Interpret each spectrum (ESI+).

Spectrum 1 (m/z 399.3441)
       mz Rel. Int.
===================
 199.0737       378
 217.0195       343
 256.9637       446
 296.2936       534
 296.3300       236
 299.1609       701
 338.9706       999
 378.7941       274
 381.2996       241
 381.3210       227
No confident formula. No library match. tR 232 s.

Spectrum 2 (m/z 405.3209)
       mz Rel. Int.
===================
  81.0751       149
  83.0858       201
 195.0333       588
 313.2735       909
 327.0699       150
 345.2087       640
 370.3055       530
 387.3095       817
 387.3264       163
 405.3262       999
By mass alone: 83.0858 C6H11+. No confident formula. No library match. tR 151 s.

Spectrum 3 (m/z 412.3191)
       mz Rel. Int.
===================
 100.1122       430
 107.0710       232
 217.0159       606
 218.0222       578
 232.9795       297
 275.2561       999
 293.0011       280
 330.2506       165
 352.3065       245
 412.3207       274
By mass alone: 107.0710 C4H11O3+, 100.1122 C6H14N+. No confident formula. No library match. tR 192 s.

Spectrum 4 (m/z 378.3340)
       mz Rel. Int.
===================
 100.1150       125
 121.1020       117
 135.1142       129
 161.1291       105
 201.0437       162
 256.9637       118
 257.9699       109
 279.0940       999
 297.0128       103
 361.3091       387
Tentative composition C24H44NO2+. Much of the strong signal is not assigned to this ion. tR 321 s.

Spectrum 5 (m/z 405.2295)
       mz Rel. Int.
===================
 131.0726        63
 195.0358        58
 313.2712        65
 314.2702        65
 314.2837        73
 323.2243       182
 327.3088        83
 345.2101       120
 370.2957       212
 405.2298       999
Neutral losses: C2H4O2 to 345.2101. No confident formula. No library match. tR 197 s.

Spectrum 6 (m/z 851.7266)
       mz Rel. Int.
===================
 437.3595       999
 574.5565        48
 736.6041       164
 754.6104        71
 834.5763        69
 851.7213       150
Tentatively the lipid MG 22:0 (C25H50O4, [2M+Na]+). This ion alone may not settle the call. (p = 0.60). tR 341 s.

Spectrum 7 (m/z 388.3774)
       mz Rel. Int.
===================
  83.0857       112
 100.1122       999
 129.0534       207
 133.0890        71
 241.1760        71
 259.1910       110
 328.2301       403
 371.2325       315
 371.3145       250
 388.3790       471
Tentative composition C23H50NO3+. tR 146 s.

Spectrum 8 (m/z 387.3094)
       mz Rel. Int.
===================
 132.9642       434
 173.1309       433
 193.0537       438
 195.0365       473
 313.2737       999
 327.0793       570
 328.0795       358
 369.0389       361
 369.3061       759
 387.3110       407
Tentative composition C22H43O5+. tR 209 s.

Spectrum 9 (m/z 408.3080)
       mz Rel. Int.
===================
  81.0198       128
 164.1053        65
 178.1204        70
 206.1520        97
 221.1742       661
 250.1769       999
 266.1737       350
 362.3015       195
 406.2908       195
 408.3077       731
Tentative composition C24H42NO4+. This scan alone may not settle the call. tR 186 s.

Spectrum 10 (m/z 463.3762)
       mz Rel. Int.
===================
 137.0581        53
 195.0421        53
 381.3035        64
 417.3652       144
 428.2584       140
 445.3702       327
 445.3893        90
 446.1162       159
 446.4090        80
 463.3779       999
Tentative composition C27H52NaO4+. This ion alone may not settle the call. tR 307 s.

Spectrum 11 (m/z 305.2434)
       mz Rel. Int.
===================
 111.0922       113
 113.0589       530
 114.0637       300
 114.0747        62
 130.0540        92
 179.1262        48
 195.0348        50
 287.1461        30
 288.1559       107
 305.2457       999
Tentative composition C18H34NaO2+. This ion alone may not settle the call. tR 150 s.

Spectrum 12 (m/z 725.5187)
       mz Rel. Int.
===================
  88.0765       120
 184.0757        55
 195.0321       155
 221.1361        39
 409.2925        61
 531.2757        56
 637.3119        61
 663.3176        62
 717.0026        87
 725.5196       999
By mass alone: 88.0765 C4H10NO+. No confident formula. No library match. tR 208 s.

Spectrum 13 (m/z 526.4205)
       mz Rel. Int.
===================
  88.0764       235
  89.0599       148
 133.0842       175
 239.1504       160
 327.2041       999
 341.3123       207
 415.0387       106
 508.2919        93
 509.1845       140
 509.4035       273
By mass alone: 89.0599 C4H9O2+, 88.0764 C4H10NO+. No confident formula. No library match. tR 243 s.

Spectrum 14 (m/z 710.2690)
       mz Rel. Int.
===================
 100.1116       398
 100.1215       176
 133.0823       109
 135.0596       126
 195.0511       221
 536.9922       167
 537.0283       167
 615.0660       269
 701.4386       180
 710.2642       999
By mass alone: 100.1116 C6H14N+. No confident formula. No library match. tR 243 s.

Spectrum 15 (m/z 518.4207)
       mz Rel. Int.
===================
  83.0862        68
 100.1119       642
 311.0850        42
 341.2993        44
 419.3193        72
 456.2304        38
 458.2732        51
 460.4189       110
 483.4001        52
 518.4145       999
By mass alone: 100.1119 C6H14N+, 83.0862 C6H11+. Ranked ion formulas (unconfirmed): C29H60NO4S+, score 0.09. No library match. tR 304 s.

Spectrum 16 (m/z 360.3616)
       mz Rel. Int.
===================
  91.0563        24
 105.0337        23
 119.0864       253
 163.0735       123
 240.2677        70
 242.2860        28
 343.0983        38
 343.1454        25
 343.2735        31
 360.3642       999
C25H46N+; most likely C25H46N as [M]+. No structure assigned. Likely class: Benzene and substituted derivatives. This scan alone may not settle the call. (p = 0.76). tR 148 s.
Chance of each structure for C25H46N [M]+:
- 0.40 (4-ethylphenyl)methyl-dimethyl-tetradecylazanium, CCCCCCCCCCCCCC[N+](C)(C)Cc1ccc(CC)cc1
- 0.60 none of these
Assigned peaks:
- 119.0864 = C9H11+
- 240.2677 = C16H34N+
- 360.3642 = C25H46N+ precursor

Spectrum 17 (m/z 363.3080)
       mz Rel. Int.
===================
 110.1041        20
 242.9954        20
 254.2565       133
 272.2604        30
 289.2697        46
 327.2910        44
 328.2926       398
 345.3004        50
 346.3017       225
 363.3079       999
Tentative composition C20H43O5+. This ion alone may not settle the call. tR 191 s.

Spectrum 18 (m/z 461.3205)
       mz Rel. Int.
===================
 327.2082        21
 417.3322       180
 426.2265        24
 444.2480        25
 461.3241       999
C26H46NaO5+; most likely C26H46O5 as [M+Na]+. No structure assigned. This ion alone may not settle the call. (p = 0.80). tR 248 s.
Assigned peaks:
- 417.3322 = C25H46NaO3+ (loss of CO2)
- 461.3241 = C26H46NaO5+ precursor

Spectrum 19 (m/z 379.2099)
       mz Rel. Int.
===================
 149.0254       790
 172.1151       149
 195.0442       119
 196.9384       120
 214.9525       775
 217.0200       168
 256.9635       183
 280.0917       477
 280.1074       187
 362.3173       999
No confident formula. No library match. tR 318 s.

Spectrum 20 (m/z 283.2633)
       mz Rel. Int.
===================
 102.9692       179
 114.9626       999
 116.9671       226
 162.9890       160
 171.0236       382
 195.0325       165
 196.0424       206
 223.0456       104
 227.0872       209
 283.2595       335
Ion formula C18H35O2+; adduct and structure open. Much of the strong signal is not assigned to this ion. tR 265 s.

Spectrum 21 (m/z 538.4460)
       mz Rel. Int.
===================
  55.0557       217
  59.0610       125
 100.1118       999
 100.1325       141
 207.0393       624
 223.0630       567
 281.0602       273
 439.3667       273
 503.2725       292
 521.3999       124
Reads as siloxane background ion. This scan alone may not settle the call. (p = 0.93). tR 248 s.

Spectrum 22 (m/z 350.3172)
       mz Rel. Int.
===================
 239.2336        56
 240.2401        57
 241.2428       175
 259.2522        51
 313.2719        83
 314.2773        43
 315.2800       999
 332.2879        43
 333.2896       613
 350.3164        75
Neutral losses: H2O + NH3 to 315.2800. Ranked ion formulas (unconfirmed): C21H40N3O+, score 0.65. If right, neutral C21H39N3O, [M+H]+. Under C21H40N3O+: peaks explained: 333.2896 C21H37N2O+, 315.2800 C21H35N2+. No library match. tR 168 s.

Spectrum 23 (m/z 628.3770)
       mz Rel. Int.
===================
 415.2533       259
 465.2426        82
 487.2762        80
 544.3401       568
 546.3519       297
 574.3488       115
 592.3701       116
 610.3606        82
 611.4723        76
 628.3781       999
Neutral losses: 3 H2O to 574.3488. No confident formula. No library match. tR 157 s.

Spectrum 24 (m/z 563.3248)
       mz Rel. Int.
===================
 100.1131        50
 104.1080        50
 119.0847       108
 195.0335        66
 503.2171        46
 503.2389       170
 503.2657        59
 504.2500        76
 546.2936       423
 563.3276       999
By mass alone: 104.1080 C5H14NO+, 100.1131 C6H14N+. No confident formula. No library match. tR 157 s.

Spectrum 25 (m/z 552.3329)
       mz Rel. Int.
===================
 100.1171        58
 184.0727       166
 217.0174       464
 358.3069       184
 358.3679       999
Ranked ion formulas (unconfirmed): C30H50NO6S+, score 0.35. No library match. tR 238 s.

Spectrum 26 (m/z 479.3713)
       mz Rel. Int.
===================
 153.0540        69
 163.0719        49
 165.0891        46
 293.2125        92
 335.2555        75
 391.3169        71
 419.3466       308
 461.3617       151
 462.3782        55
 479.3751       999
Tentative composition C29H51O5+. This spectrum alone may not be enough to confirm it. tR 256 s.

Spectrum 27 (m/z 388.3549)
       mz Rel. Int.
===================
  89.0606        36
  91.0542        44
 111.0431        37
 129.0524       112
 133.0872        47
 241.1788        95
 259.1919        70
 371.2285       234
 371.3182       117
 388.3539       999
By mass alone: 91.0542 C7H7+, 89.0606 C4H9O2+. No confident formula. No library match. tR 313 s.

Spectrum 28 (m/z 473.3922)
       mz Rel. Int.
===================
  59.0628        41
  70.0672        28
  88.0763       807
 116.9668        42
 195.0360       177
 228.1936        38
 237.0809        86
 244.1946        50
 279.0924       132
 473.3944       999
By mass alone: 88.0763 C4H10NO+. Ranked ion formulas (unconfirmed): C26H53N2O5+, score 0.10. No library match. tR 186 s.

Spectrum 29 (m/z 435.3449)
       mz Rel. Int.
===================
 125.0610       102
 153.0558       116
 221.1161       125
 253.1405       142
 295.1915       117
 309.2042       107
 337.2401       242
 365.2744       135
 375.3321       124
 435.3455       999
No confident formula. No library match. tR 276 s.

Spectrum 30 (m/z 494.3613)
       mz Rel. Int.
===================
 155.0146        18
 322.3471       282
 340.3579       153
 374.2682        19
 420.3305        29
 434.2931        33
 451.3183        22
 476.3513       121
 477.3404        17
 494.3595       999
Probably LPE O-20:1, C25H52NO6P, as [M+H]+. (p = 0.89). tR 233 s.
Assigned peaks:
- 322.3471 = C22H44N+
- 340.3579 = C22H46NO+
- 451.3183 = C23H48O6P+ (loss of C2H5N)
- 476.3513 = C25H51NO5P+ (loss of H2O)
- 494.3595 = C25H53NO6P+ precursor

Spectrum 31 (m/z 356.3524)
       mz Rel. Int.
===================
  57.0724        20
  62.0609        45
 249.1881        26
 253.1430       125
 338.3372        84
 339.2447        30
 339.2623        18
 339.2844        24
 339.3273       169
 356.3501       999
Ion formula C22H46NO2+; adduct and structure open. This scan alone may not settle the call. tR 261 s.

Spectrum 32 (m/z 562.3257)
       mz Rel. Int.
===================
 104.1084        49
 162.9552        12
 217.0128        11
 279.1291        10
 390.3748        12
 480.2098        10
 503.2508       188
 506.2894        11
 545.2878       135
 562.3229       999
Probably LPC 18:0, C26H54NO7P, as [M+K]+. This ion alone may not settle the call. (p = 0.76). tR 154 s.
Assigned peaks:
- 162.9552 = C2H5KO4P+
- 503.2508 = C23H45KO7P+ (loss of C3H9N)
- 562.3229 = C26H54KNO7P+ precursor

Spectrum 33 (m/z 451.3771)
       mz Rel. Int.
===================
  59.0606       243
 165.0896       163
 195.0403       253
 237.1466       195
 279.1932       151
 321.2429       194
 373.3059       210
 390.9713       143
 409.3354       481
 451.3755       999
By mass alone: 59.0606 C2H7N2+. No confident formula. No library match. tR 339 s.

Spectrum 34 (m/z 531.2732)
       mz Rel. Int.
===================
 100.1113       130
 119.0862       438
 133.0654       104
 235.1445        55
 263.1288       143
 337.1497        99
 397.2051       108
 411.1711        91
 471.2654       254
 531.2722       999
By mass alone: 119.0862 C9H11+, 100.1113 C6H14N+. No confident formula. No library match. tR 217 s.

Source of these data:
Source: Mus musculus
Sample: material: sciatic nerve; time: 36 weeks of age; strain: BL6 (C57BL/6J); treatment: control diet; genotype: db/+ heterozygote; method: QTOF positive mode
Title: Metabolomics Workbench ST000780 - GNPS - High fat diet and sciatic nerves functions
